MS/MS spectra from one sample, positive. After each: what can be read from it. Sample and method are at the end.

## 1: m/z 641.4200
very strong: 549.358 [C35H49O5+] 641.420 [C42H57O5+ precursor]
strong: 105.070 [C8H9+] 107.086 [C8H11+] 119.086 [C9H11+] 121.101 [C9H13+] 133.101 [C10H13+] 143.086 [C11H11+] 145.101 [C11H13+] 149.096 [C10H13O+] 157.101 159.117 [C12H15+] 165.091 [C10H13O2+] 171.117 [C13H15+] 183.117 [C14H15+] 197.133 [C15H17+] 203.143 [C14H19O+] 215.143 [C15H19O+] 221.154 [C14H21O2+]
medium: 81.070 [C6H9+] 93.070 [C7H9+] 109.101 [C8H13+] 125.096 [C8H13O+] 131.086 [C10H11+] 147.081 [C10H11O+] 151.076 [C9H11O2+] 161.096 [C11H13O+] 163.112 [C11H15O+] 169.101 [C13H13+] 173.132 [C13H17+] 185.132 [C14H17+] 195.117 [C15H15+] 207.138 [C13H19O2+] 209.133 [C16H17+] 221.133 [C17H17+] 223.148 [C17H19+]
Call: Composition C42H57O5+; not identified further. Likely class: Prenol lipids. Confidence 0.95. Observed at 10.3 min.
Ranked candidates for C42H58O6 [M+H-H2O]+: 0.23 Fucoxanthin, CC(=O)OC1CC(C)(C)C(=C=CC(C)=CC=CC(C)=CC=CC=C(C)C=CC=C(C)C(=O)CC23OC2(C)CC(O)CC3(C)C)C(C)(O)C1; 0.77 something else

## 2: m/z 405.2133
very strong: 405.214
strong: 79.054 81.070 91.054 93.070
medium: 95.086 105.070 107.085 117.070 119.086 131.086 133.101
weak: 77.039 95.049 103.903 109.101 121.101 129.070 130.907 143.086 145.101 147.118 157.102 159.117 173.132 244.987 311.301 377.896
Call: Low-mass fragments fit 145.101 C11H13+, 133.101 C10H13+, 131.086 C10H11+, 121.101 C9H13+, 119.086 C9H11+, 117.070 C9H9+, 109.101 C8H13+, 107.085 C8H11+, 105.070 C8H9+, 95.086 C7H11+, 95.049 C6H7O+, 93.070 C7H9+, 91.054 C7H7+, 81.070 C6H9+, 79.054 C6H7+. Possible markers: 91.054 (benzyl or tropylium). Ranked ion formulas (unconfirmed): C20H29N4O5+ 0.33. Observed at 10.4 min.

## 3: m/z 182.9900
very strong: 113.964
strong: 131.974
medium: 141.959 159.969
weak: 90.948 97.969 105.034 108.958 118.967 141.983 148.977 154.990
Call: Likely inorganic or metal-containing ion. Confidence 0.80. Observed at 10.4 min.

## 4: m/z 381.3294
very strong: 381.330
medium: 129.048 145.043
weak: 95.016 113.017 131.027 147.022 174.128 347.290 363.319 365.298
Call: Neutral losses: H2O to 363.319. Low-mass fragments fit 174.128 C12H16N+. Observed at 10.4 min.

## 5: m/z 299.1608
very strong: 299.161 [C17H24NaO3+ precursor]
strong: 282.279
medium: 81.070 [C6H9+] 95.086 [C7H11+] 113.060 [C6H9O2+]
weak: 83.086 [C6H11+] 85.065 [C5H9O+] 93.070 [C7H9+] 96.985 97.101 [C7H13+] 102.035 109.102 [C8H13+] 119.086 [C9H11+] 121.899 131.070 [C6H11O3+] 147.117 [C11H15+] 153.055 [C8H9O3+] 216.089 258.243
Call: Ion formula probably C17H24NaO3+. This scan alone may not settle the call. Confidence 0.73. Observed at 10.4 min.

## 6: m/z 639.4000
very strong: 149.096 [C10H13O+]
strong: 215.143 [C15H19O+]
medium: 121.101 [C9H13+] 221.154 [C14H21O2+] 223.112 [C16H15O+] 281.190 [C20H25O+] 639.404 [C42H55O5+ precursor]
weak: 93.070 95.049 105.070 [C8H9+] 107.085 119.086 [C9H11+] 121.065 123.081 143.086 145.101 147.080 157.101 159.080 165.091 [C10H13O2+] 169.101 171.117 173.096 185.096 [C13H13O+] 189.128 197.132 203.143 [C14H19O+] 207.117 249.127 255.175 [C18H23O+] 307.205 345.221 [C25H29O+] 371.237 481.292 547.343 [C35H47O5+] 560.350
Call: Ion formula probably C42H55O5+. Confidence 0.58. Observed at 10.4 min.

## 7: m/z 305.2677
very strong: 83.086 [C6H11+] 85.101 [C6H13+] 90.977 91.054 [C7H7+] 125.133 [C9H17+]
strong: 107.086 [C8H11+] 185.190 [C12H25O+]
medium: 80.050 92.058 103.076 [C5H11O2+] 104.025 117.091 [C6H13O2+] 213.240 241.192
Call: Ion formula probably C17H37O4+. This scan alone may not settle the call. Confidence 0.80. Observed at 10.4 min.

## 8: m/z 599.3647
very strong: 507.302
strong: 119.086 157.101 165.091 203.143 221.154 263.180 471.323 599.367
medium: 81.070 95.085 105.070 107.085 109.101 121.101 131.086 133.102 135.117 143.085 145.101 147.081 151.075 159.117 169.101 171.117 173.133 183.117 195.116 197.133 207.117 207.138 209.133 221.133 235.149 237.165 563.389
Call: Neutral losses: HCl to 563.389. Low-mass fragments fit 173.133 C13H17+, 171.117 C13H15+, 169.101 C13H13+, 159.117 C12H15+, 145.101 C11H13+, 143.085 C11H11+, 135.117 C10H15+, 133.102 C10H13+, 131.086 C10H11+, 121.101 C9H13+, 119.086 C9H11+, 109.101 C8H13+, 107.085 C8H11+, 105.070 C8H9+, 95.085 C7H11+, 81.070 C6H9+. Ranked ion formulas (unconfirmed): C29H51N4O9+ 0.40. Observed at 10.4 min.

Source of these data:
Source given for the study: environmental samples
Mass spectrometer: Q Exactive
Preparation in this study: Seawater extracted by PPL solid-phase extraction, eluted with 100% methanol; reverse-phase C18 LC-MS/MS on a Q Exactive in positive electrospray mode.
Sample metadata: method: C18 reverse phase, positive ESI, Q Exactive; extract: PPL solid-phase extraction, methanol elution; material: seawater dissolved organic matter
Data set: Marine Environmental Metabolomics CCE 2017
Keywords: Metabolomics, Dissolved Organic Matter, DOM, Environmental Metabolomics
